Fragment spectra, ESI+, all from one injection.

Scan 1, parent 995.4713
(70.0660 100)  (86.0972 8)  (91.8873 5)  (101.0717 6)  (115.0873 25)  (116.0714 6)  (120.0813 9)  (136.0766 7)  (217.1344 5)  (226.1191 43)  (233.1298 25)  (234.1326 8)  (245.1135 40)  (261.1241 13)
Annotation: Fragments with one fitting formula: 136.0766 C8H10NO+, 120.0813 C8H10N+, 116.0714 C5H10NO2+, 115.0873 C5H11N2O+, 101.0717 C4H9N2O+, 86.0972 C5H12N+. No confident formula. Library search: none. RT 382 s.

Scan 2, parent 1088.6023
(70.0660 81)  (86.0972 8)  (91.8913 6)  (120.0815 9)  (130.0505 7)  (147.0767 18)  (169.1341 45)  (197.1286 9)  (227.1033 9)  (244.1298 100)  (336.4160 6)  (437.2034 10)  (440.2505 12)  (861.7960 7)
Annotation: Fragments with one fitting formula: 169.1341 C9H17N2O+, 147.0767 C5H11N2O3+, 130.0505 C5H8NO3+, 120.0815 C8H10N+, 86.0972 C5H12N+. No confident formula. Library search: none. RT 383 s.

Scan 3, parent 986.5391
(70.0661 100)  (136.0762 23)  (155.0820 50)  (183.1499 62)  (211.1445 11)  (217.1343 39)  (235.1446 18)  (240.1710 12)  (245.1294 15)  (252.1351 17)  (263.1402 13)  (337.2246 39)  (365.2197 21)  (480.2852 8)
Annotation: Tentatively CCC(C)C(NC(=O)C1CCCN1C(=O)CNC(=O)C1CCCN1C(=O)C(Cc1ccccc1)NC(=O)C1CCCN1C(=O)C(Cc1ccc(O)cc1)NC(=O)C(N)C(C)C)C(=O)N1CCCC1C(=O)O or a related isomer (C51H71N9O11, [M+H]+). Confidence 0.52. RT 384 s.
Structure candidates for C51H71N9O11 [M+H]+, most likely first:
  CCC(C)C(NC(=O)C1CCCN1C(=O)CNC(=O)C1CCCN1C(=O)C(Cc1ccccc1)NC(=O)C1CCCN1C(=O)C(Cc1ccc(O)cc1)NC(=O)C(N)C(C)C)C(=O)N1CCCC1C(=O)O, p=35%
  not listed, p=65%
Fragment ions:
  263.1402 C14H19N2O3+
  252.1351 C12H18N3O3+
  245.1294 C14H17N2O2+
  240.1710 C12H22N3O2+
  235.1446 C13H19N2O2+
  217.1343 C13H17N2O+
  211.1445 C11H19N2O2+
  183.1499 C10H19N2O+
  155.0820 C7H11N2O2+
  136.0762 C8H10NO+
  70.0661 C4H8N+

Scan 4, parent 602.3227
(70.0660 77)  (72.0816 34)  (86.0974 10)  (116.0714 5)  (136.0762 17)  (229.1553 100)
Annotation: Fragments with one fitting formula: 136.0762 C8H10NO+, 116.0714 C5H10NO2+, 72.0816 C4H10N+. No confident formula. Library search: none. RT 385 s.

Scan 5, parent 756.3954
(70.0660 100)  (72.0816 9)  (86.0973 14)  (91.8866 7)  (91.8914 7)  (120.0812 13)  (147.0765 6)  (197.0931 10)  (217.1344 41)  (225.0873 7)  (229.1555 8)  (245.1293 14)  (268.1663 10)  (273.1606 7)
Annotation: Fragments with one fitting formula: 147.0765 C5H11N2O3+, 120.0812 C8H10N+, 86.0973 C5H12N+, 72.0816 C4H10N+. No confident formula. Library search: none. RT 385 s.

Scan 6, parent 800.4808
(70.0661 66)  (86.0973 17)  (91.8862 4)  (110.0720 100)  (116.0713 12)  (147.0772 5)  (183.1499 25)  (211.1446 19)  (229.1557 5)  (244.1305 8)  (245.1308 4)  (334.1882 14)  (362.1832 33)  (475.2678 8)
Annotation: Fragments with one fitting formula: 116.0713 C5H10NO2+, 110.0720 C5H8N3+, 86.0973 C5H12N+. No confident formula. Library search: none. RT 386 s.

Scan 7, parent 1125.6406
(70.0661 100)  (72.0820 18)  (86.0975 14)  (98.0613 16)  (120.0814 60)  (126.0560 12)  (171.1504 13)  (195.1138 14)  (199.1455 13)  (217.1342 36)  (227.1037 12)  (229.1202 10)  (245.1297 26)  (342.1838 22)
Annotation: Fragments with one fitting formula: 171.1504 C9H19N2O+, 126.0560 C6H8NO2+, 120.0814 C8H10N+. No confident formula. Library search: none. RT 386 s.

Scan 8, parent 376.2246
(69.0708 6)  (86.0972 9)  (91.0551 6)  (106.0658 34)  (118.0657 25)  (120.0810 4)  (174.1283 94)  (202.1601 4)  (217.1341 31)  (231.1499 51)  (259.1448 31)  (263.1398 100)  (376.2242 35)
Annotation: Ion formula probably C20H30N3O4+. Class: Carboxylic acids and derivatives. Confidence 0.88. RT 389 s.
Fragment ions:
  376.2242 C20H30N3O4+ (precursor)
  263.1398 C14H19N2O3+ (C6H11NO lost)
  259.1448 C15H19N2O2+ (C5H11NO2 lost)
  231.1499 C14H19N2O+ (C6H11NO3 lost)
  217.1341 C13H17N2O+ (C7H13NO3 lost)
  202.1601 C14H20N+ (C6H10N2O4 lost)
  174.1283 C12H16N+
  120.0810 C8H10N+
  118.0657 C8H8N+
  106.0658 C7H8N+
  91.0551 C7H7+
  86.0972 C5H12N+
  69.0708 C5H9+

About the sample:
Organism or sample type: Bifidobacterium longum
Acquired on: Q Exactive
Study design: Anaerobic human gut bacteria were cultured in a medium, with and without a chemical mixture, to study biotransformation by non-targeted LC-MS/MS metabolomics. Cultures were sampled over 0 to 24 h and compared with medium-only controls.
Treatment: no chemical mixture (control)
Method: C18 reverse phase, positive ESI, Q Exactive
Time: 18 h
Strain: ATCC 15697
Extract: methanol-water 1:1
Project: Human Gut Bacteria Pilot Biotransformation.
